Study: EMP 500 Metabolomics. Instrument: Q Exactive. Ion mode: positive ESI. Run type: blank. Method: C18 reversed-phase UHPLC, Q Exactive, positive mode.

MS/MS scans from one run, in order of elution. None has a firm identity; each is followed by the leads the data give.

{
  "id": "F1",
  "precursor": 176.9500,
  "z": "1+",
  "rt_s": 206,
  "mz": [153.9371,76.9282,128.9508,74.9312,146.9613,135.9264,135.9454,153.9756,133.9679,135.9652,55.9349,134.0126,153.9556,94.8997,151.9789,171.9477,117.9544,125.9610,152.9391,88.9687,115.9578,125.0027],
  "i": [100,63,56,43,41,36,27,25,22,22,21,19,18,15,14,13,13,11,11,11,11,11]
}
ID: Likely inorganic or metal-containing ion. (p = 0.80)

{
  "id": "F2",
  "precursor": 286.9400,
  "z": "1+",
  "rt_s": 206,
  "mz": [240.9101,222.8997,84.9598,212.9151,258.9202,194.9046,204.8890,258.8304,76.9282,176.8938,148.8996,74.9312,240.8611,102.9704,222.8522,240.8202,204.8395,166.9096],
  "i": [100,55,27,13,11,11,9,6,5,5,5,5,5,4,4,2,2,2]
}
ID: Likely inorganic or metal-containing ion. (p = 0.80)

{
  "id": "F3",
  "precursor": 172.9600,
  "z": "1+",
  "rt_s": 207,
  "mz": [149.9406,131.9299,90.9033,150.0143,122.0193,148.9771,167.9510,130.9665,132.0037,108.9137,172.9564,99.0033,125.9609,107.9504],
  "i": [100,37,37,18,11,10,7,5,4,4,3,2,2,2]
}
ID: Likely inorganic or metal-containing ion. (p = 0.80)

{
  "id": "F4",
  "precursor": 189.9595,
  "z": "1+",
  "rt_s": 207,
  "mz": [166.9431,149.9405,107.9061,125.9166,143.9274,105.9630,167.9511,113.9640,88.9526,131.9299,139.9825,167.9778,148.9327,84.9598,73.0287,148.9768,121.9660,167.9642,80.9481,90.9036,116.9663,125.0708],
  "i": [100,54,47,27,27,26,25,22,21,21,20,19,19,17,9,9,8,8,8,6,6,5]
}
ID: Likely inorganic or metal-containing ion. (p = 0.80)

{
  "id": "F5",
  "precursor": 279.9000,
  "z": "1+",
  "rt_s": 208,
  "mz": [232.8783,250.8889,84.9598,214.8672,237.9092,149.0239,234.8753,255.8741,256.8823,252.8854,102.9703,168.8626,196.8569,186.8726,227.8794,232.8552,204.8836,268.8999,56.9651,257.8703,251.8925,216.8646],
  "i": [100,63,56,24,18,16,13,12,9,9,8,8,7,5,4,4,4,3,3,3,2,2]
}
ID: Likely inorganic or metal-containing ion. (p = 0.80)

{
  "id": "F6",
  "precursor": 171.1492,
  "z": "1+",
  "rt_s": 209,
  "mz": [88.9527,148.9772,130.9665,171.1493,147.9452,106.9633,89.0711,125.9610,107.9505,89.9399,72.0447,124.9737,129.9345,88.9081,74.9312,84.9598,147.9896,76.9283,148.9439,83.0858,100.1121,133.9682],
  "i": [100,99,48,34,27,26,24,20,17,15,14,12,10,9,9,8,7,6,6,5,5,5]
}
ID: Ion formula probably C9H19N2O+. A better scan would help confirm this. Some main peaks are unassigned, so the spectrum may be mixed.

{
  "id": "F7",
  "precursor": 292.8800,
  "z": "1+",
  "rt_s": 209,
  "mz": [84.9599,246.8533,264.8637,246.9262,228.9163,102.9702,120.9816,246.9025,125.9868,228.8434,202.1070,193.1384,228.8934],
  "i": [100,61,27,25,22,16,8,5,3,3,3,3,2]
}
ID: Likely inorganic or metal-containing ion. (p = 0.80)

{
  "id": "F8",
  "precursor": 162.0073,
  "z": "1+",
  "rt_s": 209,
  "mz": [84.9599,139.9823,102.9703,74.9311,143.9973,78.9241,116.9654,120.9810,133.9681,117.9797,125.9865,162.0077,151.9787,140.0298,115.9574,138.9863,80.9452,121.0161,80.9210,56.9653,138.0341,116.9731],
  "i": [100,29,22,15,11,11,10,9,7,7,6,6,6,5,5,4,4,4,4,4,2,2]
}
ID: Likely inorganic or metal-containing ion. (p = 0.80)

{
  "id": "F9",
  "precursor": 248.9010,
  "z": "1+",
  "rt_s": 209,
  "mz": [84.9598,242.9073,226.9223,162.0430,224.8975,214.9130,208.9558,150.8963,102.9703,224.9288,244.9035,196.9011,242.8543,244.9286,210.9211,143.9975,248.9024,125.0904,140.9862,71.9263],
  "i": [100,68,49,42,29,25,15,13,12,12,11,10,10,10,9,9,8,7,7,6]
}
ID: Likely inorganic or metal-containing ion. (p = 0.80)

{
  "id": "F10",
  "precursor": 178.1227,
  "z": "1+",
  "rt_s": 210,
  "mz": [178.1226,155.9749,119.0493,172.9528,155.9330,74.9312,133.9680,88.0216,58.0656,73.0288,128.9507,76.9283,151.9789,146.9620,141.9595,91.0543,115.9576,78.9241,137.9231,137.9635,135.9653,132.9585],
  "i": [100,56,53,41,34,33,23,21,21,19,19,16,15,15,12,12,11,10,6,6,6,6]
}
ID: Ion formula probably C11H16NO+. Some main peaks are unassigned, so the spectrum may be mixed.

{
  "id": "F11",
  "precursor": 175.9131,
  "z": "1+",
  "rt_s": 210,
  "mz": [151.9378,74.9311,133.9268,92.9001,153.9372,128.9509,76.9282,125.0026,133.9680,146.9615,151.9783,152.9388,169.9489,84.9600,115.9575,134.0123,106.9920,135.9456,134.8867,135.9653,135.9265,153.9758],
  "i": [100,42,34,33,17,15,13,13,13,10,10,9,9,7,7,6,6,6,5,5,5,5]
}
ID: Likely inorganic or metal-containing ion. (p = 0.80)

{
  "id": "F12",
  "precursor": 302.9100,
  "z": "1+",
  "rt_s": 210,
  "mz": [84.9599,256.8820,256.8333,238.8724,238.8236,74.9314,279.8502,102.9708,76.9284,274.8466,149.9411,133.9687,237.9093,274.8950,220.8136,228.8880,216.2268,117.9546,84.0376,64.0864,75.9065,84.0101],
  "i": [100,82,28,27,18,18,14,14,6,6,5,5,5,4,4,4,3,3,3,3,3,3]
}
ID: Likely inorganic or metal-containing ion. (p = 0.80)

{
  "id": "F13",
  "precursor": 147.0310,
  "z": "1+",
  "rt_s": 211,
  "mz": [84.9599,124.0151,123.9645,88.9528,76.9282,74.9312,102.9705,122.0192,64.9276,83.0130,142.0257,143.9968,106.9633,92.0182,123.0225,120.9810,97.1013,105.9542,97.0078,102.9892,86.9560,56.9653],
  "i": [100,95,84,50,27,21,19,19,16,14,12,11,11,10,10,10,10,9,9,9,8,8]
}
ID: Not annotated.

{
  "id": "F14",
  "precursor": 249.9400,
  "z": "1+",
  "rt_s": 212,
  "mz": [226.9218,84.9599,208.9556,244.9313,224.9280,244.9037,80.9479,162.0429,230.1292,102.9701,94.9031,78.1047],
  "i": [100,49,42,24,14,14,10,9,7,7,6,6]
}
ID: Likely inorganic or metal-containing ion. (p = 0.80)

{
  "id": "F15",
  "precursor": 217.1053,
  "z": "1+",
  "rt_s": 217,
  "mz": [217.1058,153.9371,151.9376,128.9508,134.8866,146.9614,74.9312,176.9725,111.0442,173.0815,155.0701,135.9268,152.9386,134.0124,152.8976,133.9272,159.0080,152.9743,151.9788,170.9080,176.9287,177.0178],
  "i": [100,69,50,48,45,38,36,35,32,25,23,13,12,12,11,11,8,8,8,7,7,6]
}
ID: Likely inorganic or metal-containing ion. A better scan would help confirm this. (p = 0.78)

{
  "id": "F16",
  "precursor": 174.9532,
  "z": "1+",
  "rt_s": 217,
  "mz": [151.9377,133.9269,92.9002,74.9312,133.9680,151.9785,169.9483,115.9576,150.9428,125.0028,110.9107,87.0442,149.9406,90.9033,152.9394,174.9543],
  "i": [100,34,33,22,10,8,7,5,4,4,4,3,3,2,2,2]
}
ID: Likely inorganic or metal-containing ion. (p = 0.80)

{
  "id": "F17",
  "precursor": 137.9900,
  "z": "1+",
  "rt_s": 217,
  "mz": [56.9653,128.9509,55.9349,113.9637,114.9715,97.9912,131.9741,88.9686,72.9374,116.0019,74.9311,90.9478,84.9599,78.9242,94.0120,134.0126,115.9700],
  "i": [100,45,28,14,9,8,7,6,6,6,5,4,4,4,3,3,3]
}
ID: Likely inorganic or metal-containing ion. (p = 0.80)

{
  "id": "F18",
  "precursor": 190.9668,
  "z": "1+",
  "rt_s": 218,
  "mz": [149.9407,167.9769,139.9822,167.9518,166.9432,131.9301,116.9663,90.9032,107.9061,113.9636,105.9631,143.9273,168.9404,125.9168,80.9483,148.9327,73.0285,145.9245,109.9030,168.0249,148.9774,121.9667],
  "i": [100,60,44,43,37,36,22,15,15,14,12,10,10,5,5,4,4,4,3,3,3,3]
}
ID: Likely inorganic or metal-containing ion. (p = 0.80)

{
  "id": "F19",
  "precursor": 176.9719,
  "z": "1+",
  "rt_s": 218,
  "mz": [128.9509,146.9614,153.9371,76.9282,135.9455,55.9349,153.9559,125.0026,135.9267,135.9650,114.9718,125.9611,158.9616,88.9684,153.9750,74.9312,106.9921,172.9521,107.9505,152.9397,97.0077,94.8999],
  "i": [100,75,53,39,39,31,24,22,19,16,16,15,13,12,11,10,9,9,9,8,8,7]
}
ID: Likely inorganic or metal-containing ion. (p = 0.80)

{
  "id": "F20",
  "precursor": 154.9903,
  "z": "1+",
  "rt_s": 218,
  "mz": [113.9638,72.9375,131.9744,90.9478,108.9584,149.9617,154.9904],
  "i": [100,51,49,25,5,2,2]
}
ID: Likely inorganic or metal-containing ion. (p = 0.80)

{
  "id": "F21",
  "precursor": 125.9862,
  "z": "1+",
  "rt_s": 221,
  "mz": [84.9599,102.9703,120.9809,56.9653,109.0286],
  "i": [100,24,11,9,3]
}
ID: Probably not a sample metabolite as such: calcium adduct ion, CaC3H4NO2+. (p = 0.65)

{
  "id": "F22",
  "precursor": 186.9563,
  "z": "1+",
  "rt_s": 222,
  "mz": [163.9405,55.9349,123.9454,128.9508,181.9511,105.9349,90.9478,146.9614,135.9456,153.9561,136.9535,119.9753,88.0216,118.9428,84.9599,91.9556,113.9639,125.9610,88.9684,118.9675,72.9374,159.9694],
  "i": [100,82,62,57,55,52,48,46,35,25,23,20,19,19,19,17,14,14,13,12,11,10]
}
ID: Likely inorganic or metal-containing ion. (p = 0.80)
